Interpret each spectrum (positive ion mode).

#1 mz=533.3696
83.0835 (7), 97.0651 (8, C6H9O+), 135.1170 (33, C10H15+), 153.1274 (83, C10H17O+), 154.1320 (12), 163.1474 (27, C12H19+), 171.1380 (100, C10H19O2+), 172.1374 (7), 181.1589 (45, C12H21O+), 189.1477 (28, C10H21O3+), 199.1698 (100, C12H23O2+), 200.1730 (9), 217.1822 (36), 369.2983 (27, C22H41O4+), 387.3098 (41, C22H43O5+), 388.3146 (13), 531.3486 (11), 531.3896 (8)
Annotation?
[M+H]+ of C28H52O9; a weak lead is CCCCCCCCCC(CC(=O)OC(CCCCCCC)CC(=O)O)OC1OC(C)C(O)C(O)C1O or something close to it. Likely class: Fatty Acyls. Elutes at 6.6 min.
Possible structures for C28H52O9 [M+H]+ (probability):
0.26 CCCCCCCCCC(CC(=O)OC(CCCCCCC)CC(=O)O)OC1OC(C)C(O)C(O)C1O
0.18 CCCCCCCCCC(CC(=O)O)OC(=O)CC(CCCCCCC)OC1OC(C)C(O)C(O)C1O
0.56 something else

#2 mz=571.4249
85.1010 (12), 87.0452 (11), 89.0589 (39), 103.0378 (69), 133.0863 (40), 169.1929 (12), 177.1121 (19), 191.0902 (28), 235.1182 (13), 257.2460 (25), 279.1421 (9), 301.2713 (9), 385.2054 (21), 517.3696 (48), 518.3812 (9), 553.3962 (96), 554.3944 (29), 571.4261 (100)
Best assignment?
Small ions: 133.0863 C6H13O3+, 85.1010 C6H13+. Possible markers: 133.0863 (polyethylene glycol unit). Formula: undetermined. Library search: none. Elutes at 6.7 min.

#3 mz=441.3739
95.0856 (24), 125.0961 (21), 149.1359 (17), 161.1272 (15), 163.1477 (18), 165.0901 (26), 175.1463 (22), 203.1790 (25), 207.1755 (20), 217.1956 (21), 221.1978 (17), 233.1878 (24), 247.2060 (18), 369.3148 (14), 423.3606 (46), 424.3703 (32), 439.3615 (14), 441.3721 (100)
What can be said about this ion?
Composition C30H49O2+; not identified further. Elutes at 6.7 min.

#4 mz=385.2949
81.0700 (15, C6H9+), 95.0855 (20, C7H11+), 119.0856 (9, C9H11+), 133.1021 (7), 135.1168 (45, C10H15+), 137.1323 (78, C10H17+), 138.1367 (12), 153.1273 (96, C10H17O+), 154.1294 (7), 155.1410 (8), 161.1320 (44, C12H17+), 162.1362 (7), 171.1380 (100, C10H19O2+), 179.1433 (70, C12H19O+), 180.1459 (7), 189.1481 (13, C10H21O3+), 197.1548 (12), 385.2915 (13, C22H41O5+ (precursor))
What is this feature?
Tentative composition C22H41O5+. Elutes at 6.7 min.

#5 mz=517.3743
85.1021 (3), 94.0697 (4), 121.1001 (2, C9H13+), 129.0548 (3, C6H9O3+), 135.1163 (10, C10H15+), 149.1304 (11), 153.1293 (10), 167.1436 (25, C11H19O+), 171.1382 (23, C10H19O2+), 185.1540 (18, C11H21O2+), 186.1624 (2), 189.1500 (9), 203.1650 (9, C11H23O3+), 247.2048 (3, C17H27O+), 355.2840 (7, C21H39O4+), 373.2928 (8), 374.3111 (3), 517.3714 (100, C28H53O8+ (precursor))
What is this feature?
Tentative composition C28H53O8+. Likely class: Fatty Acyls. Elutes at 6.7 min.
Possible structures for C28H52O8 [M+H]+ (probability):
0.14 CCCCCCCC(CC(=O)OC)OC(=O)CC(CCCCCCC)OC1CC(C)C(O)C(O)C1O
0.86 something else

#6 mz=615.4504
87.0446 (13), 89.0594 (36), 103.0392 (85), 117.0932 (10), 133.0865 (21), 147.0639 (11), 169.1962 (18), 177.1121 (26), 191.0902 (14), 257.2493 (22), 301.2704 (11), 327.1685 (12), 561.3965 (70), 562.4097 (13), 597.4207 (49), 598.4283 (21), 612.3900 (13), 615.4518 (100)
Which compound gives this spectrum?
Small ions: 103.0392 C4H7O3+, 89.0594 C4H9O2+. Possible markers: 89.0594 (polyethylene glycol unit). Formula: undetermined. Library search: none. Elutes at 6.7 min.

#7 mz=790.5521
85.1007 (6, C6H13+), 89.0586 (12, C4H9O2+), 103.0383 (19, C4H7O3+), 111.1162 (3, C8H15+), 131.0709 (4, C6H11O3+), 133.0872 (12), 147.0629 (7), 161.1232 (3), 163.0970 (3, C7H15O4+), 177.1091 (5), 207.1217 (4, C9H19O5+), 235.1161 (3), 737.5016 (15, C38H73O13+), 738.5101 (10), 773.5225 (3, C38H77O15+), 787.4851 (5), 787.5294 (3), 790.5538 (100, C38H80NO15+ (precursor))
Best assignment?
Ion C38H80NO15+, likely [M+NH4]+ of C38H76O15; structure open. A better scan would help confirm this. Elutes at 6.6 min.
Possible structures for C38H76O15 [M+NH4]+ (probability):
0.30 CCCCCCCCCCCCOCCOCCOCCOCCOCCOCCOCCOCCOCCOCCOCCOCCOCC(=O)O
0.04 CCCCCCCCCCCCOCCOCCOC(=O)COCCOCCOCCOCCOCCOCCOCCOCCOCCOCCO (in silico)
0.66 something else

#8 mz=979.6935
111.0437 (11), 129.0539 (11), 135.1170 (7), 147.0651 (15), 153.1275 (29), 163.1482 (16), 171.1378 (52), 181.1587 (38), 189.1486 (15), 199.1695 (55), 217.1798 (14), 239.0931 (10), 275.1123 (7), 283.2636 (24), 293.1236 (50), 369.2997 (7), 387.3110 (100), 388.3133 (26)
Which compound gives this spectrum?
Small ions: 171.1378 C10H19O2+, 163.1482 C12H19+, 153.1275 C10H17O+, 147.0651 C6H11O4+, 135.1170 C10H15+, 111.0437 C6H7O2+. Formula: undetermined. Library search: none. Elutes at 6.6 min.

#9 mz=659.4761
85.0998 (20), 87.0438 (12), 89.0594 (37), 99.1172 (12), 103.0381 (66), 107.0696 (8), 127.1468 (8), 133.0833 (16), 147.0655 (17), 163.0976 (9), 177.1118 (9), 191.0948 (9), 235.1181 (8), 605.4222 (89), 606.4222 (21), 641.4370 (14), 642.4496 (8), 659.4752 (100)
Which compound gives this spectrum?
Small ions: 163.0976 C8H11N4+, 147.0655 C6H11O4+, 99.1172 C7H15+, 89.0594 C4H9O2+, 87.0438 C4H7O2+. Possible markers: 89.0594 (polyethylene glycol unit). Formula: undetermined. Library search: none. Elutes at 6.7 min.

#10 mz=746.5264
85.0997 (3), 87.0438 (5, C4H7O2+), 89.0594 (7, C4H9O2+), 103.0385 (27, C4H7O3+), 119.0853 (3, C9H11+), 131.0694 (8, C6H11O3+), 133.0835 (6), 145.1018 (3, C11H13+), 177.1145 (5, C11H15NO+•), 235.1229 (3), 257.2391 (3), 279.1457 (4, C15H21NO4+•), 693.4708 (16), 694.4768 (4), 729.5076 (9), 743.4572 (12), 744.4613 (7), 746.5261 (100, C36H76NO14+ (precursor))
Which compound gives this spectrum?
Tentative composition C36H76NO14+. Elutes at 6.6 min.

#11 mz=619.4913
321.2401 (100, C18H34NaO3+), 322.2438 (20), 323.2462 (2), 540.0059 (3)
Annotation?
Tentative composition C36H68NaO6+. Elutes at 6.7 min.

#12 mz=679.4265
129.0543 (25, C6H9O3+), 135.1162 (14, C10H15+), 147.0652 (25, C6H11O4+), 153.1274 (54, C10H17O+), 163.1476 (20, C12H19+), 171.1382 (63, C10H19O2+), 181.1587 (40, C12H21O+), 189.1490 (25, C10H21O3+), 199.1694 (71, C12H23O2+), 217.1798 (30, C12H25O3+), 239.0905 (29, C12H15O5+), 257.1016 (18, C12H17O6+), 275.1127 (21, C12H19O7+), 293.1231 (100, C12H21O8+), 369.3005 (22, C22H41O4+), 387.3108 (69, C22H43O5+), 388.3171 (17), 677.4464 (32)
What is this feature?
[M+H]+ of C34H62O13; a weak lead is CCCCCCCCCC(CC(=O)OC(CCCCCCC)CC(=O)O)OC1OC(C)C(O)C(O)C1OC1OC(C)C(O)C(O)C1O or something close to it. Likely class: Fatty Acyls. Elutes at 6.6 min.
Possible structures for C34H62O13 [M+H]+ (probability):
0.18 CCCCCCCCCC(CC(=O)OC(CCCCCCC)CC(=O)O)OC1OC(C)C(O)C(O)C1OC1OC(C)C(O)C(O)C1O
0.14 CCCCCCCCCC(CC(=O)O)OC(=O)CC(CCCCCCC)OC1OC(C)C(O)C(O)C1OC1OC(C)C(O)C(O)C1O
0.68 something else

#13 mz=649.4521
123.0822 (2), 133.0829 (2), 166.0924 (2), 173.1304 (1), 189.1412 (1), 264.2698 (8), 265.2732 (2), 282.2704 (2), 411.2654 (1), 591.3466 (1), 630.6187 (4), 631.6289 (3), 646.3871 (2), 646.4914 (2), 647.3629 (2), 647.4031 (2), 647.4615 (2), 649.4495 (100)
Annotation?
Tentative composition C32H66NaO11+. A better scan would help confirm this. Elutes at 6.6 min.

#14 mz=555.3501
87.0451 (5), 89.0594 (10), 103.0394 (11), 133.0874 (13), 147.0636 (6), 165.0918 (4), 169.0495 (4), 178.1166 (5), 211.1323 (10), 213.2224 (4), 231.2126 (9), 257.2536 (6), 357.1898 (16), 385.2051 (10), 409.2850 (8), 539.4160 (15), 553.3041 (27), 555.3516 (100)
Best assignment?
Composition C28H52NaO9+; not identified further. A better scan would help confirm this. Elutes at 6.7 min.

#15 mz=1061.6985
111.0439 (6, C6H7O2+), 129.0550 (6, C6H9O3+), 135.1169 (12, C10H15+), 137.1324 (22, C10H17+), 147.0649 (7, C6H11O4+), 153.1271 (30, C10H17O+), 161.1325 (14, C12H17+), 171.1378 (50, C10H19O2+), 172.1416 (6), 179.1432 (32, C12H19O+), 189.1487 (46, C10H21O3+), 197.1541 (39, C12H21O2+), 239.0923 (5), 293.1233 (32, C12H21O8+), 385.2956 (100, C22H41O5+), 386.2995 (24), 495.3335 (6), 531.3530 (5)
Annotation?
[2M+H]+ of C28H50O9; a weak lead is CCCCC=CCC(CC(=O)OC(CCCCCCCCC)CC(=O)O)OC1OC(C)C(O)C(O)C1O or something close to it. This ion alone may not settle the call. Elutes at 6.7 min.

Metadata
Organism: Homo sapiens
Instrument: maXis
Study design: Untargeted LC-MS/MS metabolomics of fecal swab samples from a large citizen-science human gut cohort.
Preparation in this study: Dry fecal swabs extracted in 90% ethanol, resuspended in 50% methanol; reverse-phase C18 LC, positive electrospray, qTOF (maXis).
Material: feces
Clinical group: unhealthy (not otherwise specified)
Extract: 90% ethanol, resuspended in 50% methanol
Project: AmericanGut3K dataset
Tags: Fecal
